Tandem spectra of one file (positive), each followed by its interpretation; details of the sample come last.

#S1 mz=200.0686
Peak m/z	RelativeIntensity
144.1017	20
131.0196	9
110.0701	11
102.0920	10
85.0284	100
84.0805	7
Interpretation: C7H15KNO3+; most likely C7H15NO3 as [M+K]+. No structure assigned. This ion alone may not settle the call. (p = 0.83). RT 0.3 min.
Peak assignments: 144.1017: C7H14NO2+ (HKO lost) | 102.0920: C5H12NO+ (C2H3KO2 lost) | 85.0284: C4H5O2+ (C3H10KNO lost) | 84.0805: C5H10N+ (C2H5KO3 lost)

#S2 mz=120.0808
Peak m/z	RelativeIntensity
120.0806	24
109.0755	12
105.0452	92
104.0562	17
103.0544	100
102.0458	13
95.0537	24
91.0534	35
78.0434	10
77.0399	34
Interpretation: Ion formula C8H10N+; adduct and structure open. This scan alone may not settle the call. RT 0.5 min.

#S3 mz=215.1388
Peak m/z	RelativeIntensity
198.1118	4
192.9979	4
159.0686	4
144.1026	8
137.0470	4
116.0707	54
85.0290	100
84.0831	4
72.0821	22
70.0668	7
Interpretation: C10H19N2O3+; most likely C10H18N2O3 as [M+H]+. No structure assigned. (p = 0.83). RT 0.5 min.
Peak assignments: 198.1118: C10H16NO3+ (NH3 lost) | 144.1026: C7H14NO2+ (C3H5NO lost) | 116.0707: C5H10NO2+ (C5H9NO lost) | 85.0290: C4H5O2+ (C6H14N2O lost)

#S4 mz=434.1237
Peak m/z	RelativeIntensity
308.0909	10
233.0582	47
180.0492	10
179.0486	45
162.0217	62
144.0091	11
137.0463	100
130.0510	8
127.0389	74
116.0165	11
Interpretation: C16H24N3O9S+; most likely C16H23N3O9S as [M+H]+. No structure assigned. (p = 0.73). RT 0.6 min.
Peak assignments: 308.0909: C10H18N3O6S+ (C6H6O3 lost) | 162.0217: C5H8NO3S+ | 137.0463: C7H7NO2+• | 130.0510: C5H8NO3+ | 127.0389: C6H7O3+ | 116.0165: C4H6NOS+

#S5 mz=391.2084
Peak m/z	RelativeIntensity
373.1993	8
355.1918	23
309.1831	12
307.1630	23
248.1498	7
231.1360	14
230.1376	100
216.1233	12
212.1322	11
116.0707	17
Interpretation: Ion formula probably C17H31N2O8+. This scan alone may not settle the call. RT 1.2 min.

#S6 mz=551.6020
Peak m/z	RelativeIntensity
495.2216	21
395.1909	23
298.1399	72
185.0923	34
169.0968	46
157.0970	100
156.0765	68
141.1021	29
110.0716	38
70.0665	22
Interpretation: Low-mass fragments fit 157.0970 C7H13N2O2+, 156.0765 C6H10N3O2+, 141.1021 C7H13N2O+, 110.0716 C5H8N3+. Possible markers: 110.0716 (histidine immonium). RT 3.4 min.

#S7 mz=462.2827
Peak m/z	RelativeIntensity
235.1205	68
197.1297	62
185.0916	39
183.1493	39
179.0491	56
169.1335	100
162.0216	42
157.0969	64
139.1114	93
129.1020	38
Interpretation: Low-mass fragments fit 169.1335 C9H17N2O+. RT 3.8 min.

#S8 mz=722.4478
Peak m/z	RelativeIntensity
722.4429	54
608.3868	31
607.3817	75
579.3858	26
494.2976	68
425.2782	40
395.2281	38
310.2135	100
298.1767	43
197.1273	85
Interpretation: C35H60N7O9+; most likely C35H59N7O9 as [M+H]+. No structure assigned. (p = 0.89). RT 4.3 min.
Peak assignments: 722.4429: C35H60N7O9+ precursor | 607.3817: C30H51N6O7+ (C5H9NO2 lost) | 579.3858: C29H51N6O6+ (C6H9NO3 lost) | 494.2976: C24H40N5O6+ | 310.2135: C16H28N3O3+ | 197.1273: C8H15N5O+•

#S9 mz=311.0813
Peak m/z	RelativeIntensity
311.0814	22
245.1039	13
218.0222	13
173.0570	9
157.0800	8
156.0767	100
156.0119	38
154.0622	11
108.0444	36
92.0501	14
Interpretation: [M+H]+ of C12H14N4O4S, probably Sulfadimethoxine, COc1cc(NS(=O)(=O)c2ccc(N)cc2)nc(OC)n1. (p = 0.78). RT 4.3 min.
Possible structures for C12H14N4O4S [M+H]+ (probability): Sulfadimethoxine, COc1cc(NS(=O)(=O)c2ccc(N)cc2)nc(OC)n1 (0.78) | sulphamoprine, COc1cc(OC)nc(NS(=O)(=O)c2ccc(N)cc2)n1 (0.09) | Sulfadoxine, COc1ncnc(NS(=O)(=O)c2ccc(N)cc2)c1OC (0.05) | not listed (0.08)
Peak assignments: 311.0814: C12H15N4O4S+ precursor | 245.1039: C12H13N4O2+ (H2O2S lost) | 156.0767: C6H10N3O2+ from *Nc1cc(OC)nc(OC)n1 | 156.0119: C6H6NO2S+ from *S(=O)(=O)c1ccc(N)cc1 | 108.0444: C6H6NO+ | 92.0501: C6H6N+ from *c1ccc(N)cc1

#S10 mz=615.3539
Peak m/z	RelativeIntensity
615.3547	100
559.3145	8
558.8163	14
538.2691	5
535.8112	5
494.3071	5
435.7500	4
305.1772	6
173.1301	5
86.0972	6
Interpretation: No confident match or formula. RT 4.5 min.

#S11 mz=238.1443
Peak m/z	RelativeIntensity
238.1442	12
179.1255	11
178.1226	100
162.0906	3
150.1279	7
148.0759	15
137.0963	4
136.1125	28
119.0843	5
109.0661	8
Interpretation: C13H20NO3+; most likely C13H19NO3 as [M+H]+. No structure assigned. (p = 0.86). RT 5.4 min.
Peak assignments: 238.1442: C13H20NO3+ precursor | 178.1226: C11H16NO+ (C2H4O2 lost) | 150.1279: C10H16N+ (C3H4O3 lost) | 148.0759: C9H10NO+ (C4H10O2 lost) | 136.1125: C9H14N+ (C4H6O3 lost)

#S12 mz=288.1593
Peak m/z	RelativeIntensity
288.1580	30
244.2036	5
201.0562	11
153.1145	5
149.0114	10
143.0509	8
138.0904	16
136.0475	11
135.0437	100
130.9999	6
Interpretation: Ion formula probably C17H22NO3+. This scan alone may not settle the call. (p = 0.78). RT 6.0 min.
Peak assignments: 288.1580: C17H22NO3+ precursor | 135.0437: C8H7O2+ (C9H15NO lost)

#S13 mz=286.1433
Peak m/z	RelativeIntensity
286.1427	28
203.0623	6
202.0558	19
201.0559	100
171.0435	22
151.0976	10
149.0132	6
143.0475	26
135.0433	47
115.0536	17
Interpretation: Ion formula probably C17H20NO3+. This scan alone may not settle the call. RT 6.0 min.

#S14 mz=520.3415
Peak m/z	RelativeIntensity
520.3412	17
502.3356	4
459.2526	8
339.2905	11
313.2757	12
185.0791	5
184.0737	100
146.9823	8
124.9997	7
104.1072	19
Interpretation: A weak lead: LPC 18:2, C26H50NO7P, [M+H]+. (p = 0.54). RT 6.9 min.
Peak assignments: 520.3412: C26H51NO7P+ precursor | 339.2905: C21H39O3+ (C5H12NO4P lost) | 184.0737: C5H15NO4P+ | 124.9997: C2H6O4P+ | 104.1072: C5H14NO+

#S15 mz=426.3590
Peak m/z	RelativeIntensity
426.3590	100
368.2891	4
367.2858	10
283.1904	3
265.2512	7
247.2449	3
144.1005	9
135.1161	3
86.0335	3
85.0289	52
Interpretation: Ion formula C25H48NO4+; adduct and structure open. This scan alone may not settle the call. (p = 0.98). RT 7.5 min.
Peak assignments: 426.3590: C25H48NO4+ precursor | 367.2858: C22H39O4+ (C3H9N lost) | 283.1904: C16H27O4+ (C9H21N lost) | 135.1161: C10H15+ | 85.0289: C4H5O2+

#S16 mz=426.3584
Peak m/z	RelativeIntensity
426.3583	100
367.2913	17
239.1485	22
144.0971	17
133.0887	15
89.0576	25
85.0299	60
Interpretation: Ion formula C25H48NO4+; adduct and structure open. This scan alone may not settle the call. Some main peaks are unassigned, so the spectrum may be mixed. RT 7.8 min.

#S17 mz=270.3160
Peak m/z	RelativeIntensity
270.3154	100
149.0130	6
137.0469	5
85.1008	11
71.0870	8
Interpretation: Ion formula C18H40N+; adduct and structure open. RT 7.8 min.

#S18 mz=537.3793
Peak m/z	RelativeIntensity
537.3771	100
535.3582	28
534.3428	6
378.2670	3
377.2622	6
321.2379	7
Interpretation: Ion formula probably C31H53O7+. RT 8.3 min.

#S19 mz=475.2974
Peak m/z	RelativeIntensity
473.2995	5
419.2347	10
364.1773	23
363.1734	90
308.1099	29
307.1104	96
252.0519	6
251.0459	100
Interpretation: C28H44O4P+; most likely C28H43O4P as [M+H]+. No structure assigned. Class: Organic phosphoric acids and derivatives. (p = 0.90). RT 8.4 min.
Possible structures for C28H43O4P [M+H]+ (probability): bis(2,4-ditert-butylphenyl) hydrogen phosphate, CC(C)(C)c1ccc(OP(=O)(O)Oc2ccc(C(C)(C)C)cc2C(C)(C)C)c(C(C)(C)C)c1 (0.30) | bis(2,6-ditert-butylphenyl) hydrogen phosphate, CC(C)(C)c1cccc(C(C)(C)C)c1OP(=O)(O)Oc1c(C(C)(C)C)cccc1C(C)(C)C (0.07) | CC(C)(C)CC(C)(C)c1ccc(OP(=O)(O)Oc2ccc(C(C)(C)CC(C)(C)C)cc2)cc1 (0.04) | bis(3,5-ditert-butylphenyl) hydrogen phosphate, CC(C)(C)c1cc(OP(=O)(O)Oc2cc(C(C)(C)C)cc(C(C)(C)C)c2)cc(C(C)(C)C)c1 (0.03) | not listed (0.56)
Peak assignments: 419.2347: C24H36O4P+ (C4H8 lost) | 363.1734: C20H28O4P+ (C8H16 lost) | 307.1104: C16H20O4P+ (C12H24 lost)

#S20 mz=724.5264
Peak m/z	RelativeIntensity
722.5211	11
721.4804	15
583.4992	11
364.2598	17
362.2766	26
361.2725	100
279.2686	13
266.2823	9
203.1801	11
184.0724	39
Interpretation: Ion formula C41H75NO7P+; adduct and structure open. RT 9.6 min.

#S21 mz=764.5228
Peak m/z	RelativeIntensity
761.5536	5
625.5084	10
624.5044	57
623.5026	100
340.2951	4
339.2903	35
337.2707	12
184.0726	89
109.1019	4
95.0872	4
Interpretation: Ion formula C43H75NO8P+; adduct and structure open. (p = 0.99). RT 10.6 min.
Peak assignments: 339.2903: C21H39O3+ | 184.0726: C5H15NO4P+

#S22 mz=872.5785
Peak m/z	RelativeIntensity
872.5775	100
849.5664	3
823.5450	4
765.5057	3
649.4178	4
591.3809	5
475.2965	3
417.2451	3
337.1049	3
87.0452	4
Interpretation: Ion formula probably C50H83NO9P+. This scan alone may not settle the call. RT 10.9 min.

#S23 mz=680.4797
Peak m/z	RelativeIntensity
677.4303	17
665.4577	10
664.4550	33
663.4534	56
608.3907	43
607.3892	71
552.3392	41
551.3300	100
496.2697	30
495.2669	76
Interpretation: [M+NH4]+ of C42H63O4P, probably Tris(2,4-di-tert-butylphenyl)phosphate, CC(C)(C)c1ccc(OP(=O)(Oc2ccc(C(C)(C)C)cc2C(C)(C)C)Oc2ccc(C(C)(C)C)cc2C(C)(C)C)c(C(C)(C)C)c1. (p = 0.74). RT 11.9 min.
Possible structures for C42H63O4P [M+NH4]+ (probability): Tris(2,4-di-tert-butylphenyl)phosphate, CC(C)(C)c1ccc(OP(=O)(Oc2ccc(C(C)(C)C)cc2C(C)(C)C)Oc2ccc(C(C)(C)C)cc2C(C)(C)C)c(C(C)(C)C)c1 (0.74) | not listed (0.26)
Peak assignments: 663.4534: C42H64O4P+ (NH3 lost) | 607.3892: C38H56O4P+ (C4H11N lost) | 552.3392: C34H49O4P+• | 551.3300: C34H48O4P+ (C8H19N lost) | 495.2669: C30H40O4P+ (C12H27N lost)

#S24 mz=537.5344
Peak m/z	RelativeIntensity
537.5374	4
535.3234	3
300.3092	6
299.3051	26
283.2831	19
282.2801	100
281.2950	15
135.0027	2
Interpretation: [M+H]+ of C34H68N2O2; a weak lead is N-[2-(hexadecanoylamino)ethyl]hexadecanamide, CCCCCCCCCCCCCCCC(=O)NCCNC(=O)CCCCCCCCCCCCCCC or something close to it. Class: Fatty Acyls. (p = 0.68). RT 12.0 min.
Possible structures for C34H68N2O2 [M+H]+ (probability): N-[2-(hexadecanoylamino)ethyl]hexadecanamide, CCCCCCCCCCCCCCCC(=O)NCCNC(=O)CCCCCCCCCCCCCCC (0.68) | not listed (0.32)
Peak assignments: 537.5374: C34H69N2O2+ precursor | 299.3051: C18H39N2O+ | 282.2801: C18H36NO+ | 281.2950: C18H37N2+

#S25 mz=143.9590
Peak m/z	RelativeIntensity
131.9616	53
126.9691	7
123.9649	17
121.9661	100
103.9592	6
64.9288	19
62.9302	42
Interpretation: Likely inorganic or metal-containing ion. (p = 0.80). RT 12.8 min.

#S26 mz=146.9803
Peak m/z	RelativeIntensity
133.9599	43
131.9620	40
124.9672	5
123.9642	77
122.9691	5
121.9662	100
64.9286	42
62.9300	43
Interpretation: Likely inorganic or metal-containing ion. (p = 0.80). RT 13.1 min.

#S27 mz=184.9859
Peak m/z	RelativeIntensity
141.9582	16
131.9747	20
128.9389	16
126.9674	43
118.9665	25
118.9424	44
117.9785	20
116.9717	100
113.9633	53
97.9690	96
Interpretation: Likely inorganic or metal-containing ion. (p = 0.80). RT 13.3 min.

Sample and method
Source given for the study: food metagenome
Acquired on: maXis
Study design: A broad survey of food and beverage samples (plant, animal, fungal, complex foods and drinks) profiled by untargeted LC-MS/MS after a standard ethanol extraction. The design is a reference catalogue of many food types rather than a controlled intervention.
Sample: material: Lamb_shoulder_chop_cooked_NS_as_to_fat_eaten; setting: solid material, frozen; method: C18 reverse phase UHPLC, ESI positive, Bruker maXis impact HD; extract: ethanol-water (19:1)
Project: GFOP - Food - Beverage - Data set 1
